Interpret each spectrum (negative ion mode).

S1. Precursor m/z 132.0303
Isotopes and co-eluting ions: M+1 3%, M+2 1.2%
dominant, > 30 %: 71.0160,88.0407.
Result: Ion C4H6NO4-, likely [M-H]- of C4H7NO4; structure open. A better scan would help confirm this. Observed at 6.4 min. Energy setting: 30.
Assigned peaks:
88.0407 C3H6NO2- (CO2 lost)
Chance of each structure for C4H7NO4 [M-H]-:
39% Aspartic acid, NC(CC(=O)O)C(=O)O
7% Iminodiacetic acid, O=C(O)CNCC(=O)O
54% not listed

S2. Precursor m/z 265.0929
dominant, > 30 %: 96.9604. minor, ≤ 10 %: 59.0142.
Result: Ion formula C11H13N4O4-; adduct and structure open. This ion alone may not settle the call. Much of the strong signal is not assigned to this ion. The spectrum may be mixed. Observed at 6.5 min. Energy setting: 30.

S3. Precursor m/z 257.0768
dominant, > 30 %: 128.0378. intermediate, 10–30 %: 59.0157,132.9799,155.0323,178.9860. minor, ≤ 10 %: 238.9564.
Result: Possibly a dimer of the ion at 128.0378. Candidate ion formulas, none certain: C11H17N2OS2- 0.21. The spectrum may be mixed. Observed at 6.5 min. Energy setting: 30.

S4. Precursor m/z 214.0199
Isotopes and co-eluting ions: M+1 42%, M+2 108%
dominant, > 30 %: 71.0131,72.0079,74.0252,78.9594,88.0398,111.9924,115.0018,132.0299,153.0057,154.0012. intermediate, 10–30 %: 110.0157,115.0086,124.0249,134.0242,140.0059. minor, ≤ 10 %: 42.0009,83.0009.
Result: Small ions: 74.0252 C2H4NO2-. Possible markers: 74.0252 (glycinate). Observed at 6.5 min. Energy setting: 30.

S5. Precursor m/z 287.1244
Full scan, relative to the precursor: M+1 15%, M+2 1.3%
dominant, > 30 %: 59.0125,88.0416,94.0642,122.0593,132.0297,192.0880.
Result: Best ion formula, uncertain: C12H19N2O6-. This ion alone may not settle the call. Observed at 6.4 min. Energy setting: 30.
Assigned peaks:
132.0297 C4H6NO4-
192.0880 C7H14NO5- (C5H5NO lost)

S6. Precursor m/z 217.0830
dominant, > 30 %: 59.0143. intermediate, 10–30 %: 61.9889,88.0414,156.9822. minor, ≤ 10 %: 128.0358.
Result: Best ion formula, uncertain: C8H13N2O5-. The spectrum may be mixed. Observed at 6.6 min. Energy setting: 30.
Assigned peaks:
59.0143 C2H3O2-
88.0414 C3H6NO2-
128.0358 C5H6NO3- (C3H7NO2 lost)

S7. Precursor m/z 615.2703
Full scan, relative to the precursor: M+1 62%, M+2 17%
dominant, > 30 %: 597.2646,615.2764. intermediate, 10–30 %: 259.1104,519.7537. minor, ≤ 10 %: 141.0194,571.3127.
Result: Candidate ion formulas, none certain: C33H44O9P- 0.28. Observed at 6.6 min. Energy setting: 30.

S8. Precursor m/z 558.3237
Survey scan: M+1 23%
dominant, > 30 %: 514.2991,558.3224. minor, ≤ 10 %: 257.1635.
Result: Best ion formula, uncertain: C24H44N7O8-. Observed at 6.6 min. Energy setting: 30.
Assigned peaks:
514.2991 C22H40N7O7- (C2H4O lost)
558.3224 precursor

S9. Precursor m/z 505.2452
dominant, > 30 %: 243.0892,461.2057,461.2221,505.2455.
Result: Best ion formula, uncertain: C28H33N4O5-. Observed at 6.5 min. Energy setting: 30.
Assigned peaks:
243.0892 C12H11N4O2-
461.2057 C27H29N2O5- (CH4N2 lost)
461.2221 C26H29N4O4- (C2H4O lost)
505.2455 precursor

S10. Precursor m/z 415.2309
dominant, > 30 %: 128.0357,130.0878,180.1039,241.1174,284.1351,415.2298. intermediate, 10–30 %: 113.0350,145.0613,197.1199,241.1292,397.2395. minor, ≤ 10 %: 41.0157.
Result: Ion C17H31N6O6-, likely [M-H]- of C17H32N6O6; structure open. Likely class: Polypeptides. A better scan would help confirm this. Observed at 6.5 min. Energy setting: 30.
Assigned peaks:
113.0350 C4H5N2O2-
128.0357 C5H6NO3-
130.0878 C6H12NO2-
145.0613 C5H9N2O3-
180.1039 C10H14NO2-
197.1199 C14H15N-•
241.1174 C9H15N5O3-•
241.1292 C10H17N4O3-
284.1351 C11H18N5O4-
415.2298 precursor

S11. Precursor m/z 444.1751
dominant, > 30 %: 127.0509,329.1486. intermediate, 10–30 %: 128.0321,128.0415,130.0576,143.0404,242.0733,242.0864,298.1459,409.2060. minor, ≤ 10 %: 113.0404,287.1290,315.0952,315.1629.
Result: Small ions: 127.0509 C5H7N2O2-, 113.0404 C9H5-. Observed at 6.4 min. Energy setting: 30.

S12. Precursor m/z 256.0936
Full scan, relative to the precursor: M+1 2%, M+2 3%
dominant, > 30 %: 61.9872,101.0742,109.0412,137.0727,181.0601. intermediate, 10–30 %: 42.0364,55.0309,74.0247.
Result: Ion formula C8H19NO6P-; adduct and structure open. A better scan would help confirm this. Observed at 6.4 min. Energy setting: 30.
Assigned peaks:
74.0247 C2H4NO2-

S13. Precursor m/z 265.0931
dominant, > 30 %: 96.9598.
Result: Ion formula C11H13N4O4-; adduct and structure open. This ion alone may not settle the call. Much of the strong signal is not assigned to this ion. The spectrum may be mixed. Observed at 6.6 min. Energy setting: 30.

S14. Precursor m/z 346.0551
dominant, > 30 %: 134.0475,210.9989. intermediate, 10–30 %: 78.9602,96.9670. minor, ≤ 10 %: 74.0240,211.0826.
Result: Ion formula C10H13N5O7P-; adduct and structure open. Observed at 6.5 min. Energy setting: 30.

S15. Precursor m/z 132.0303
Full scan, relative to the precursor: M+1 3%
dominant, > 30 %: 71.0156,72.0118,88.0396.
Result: Ion formula C4H6NO4-; adduct and structure open. A better scan would help confirm this. Much of the strong signal is not assigned to this ion. Observed at 6.4 min. Energy setting: 30.

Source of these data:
Organism listed for the study: Galaxea fascicularis, Clavularia inflata
Mass spectrometer: ABI Sciex 6600 TripleTOF
Preparation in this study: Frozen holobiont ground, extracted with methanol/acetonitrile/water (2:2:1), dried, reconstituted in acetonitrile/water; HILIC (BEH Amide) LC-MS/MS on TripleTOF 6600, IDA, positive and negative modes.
This injection: treatment: heat stress (33 °C); time: 72 h; material: whole coral holobiont; method: HILIC, negative mode
Dataset: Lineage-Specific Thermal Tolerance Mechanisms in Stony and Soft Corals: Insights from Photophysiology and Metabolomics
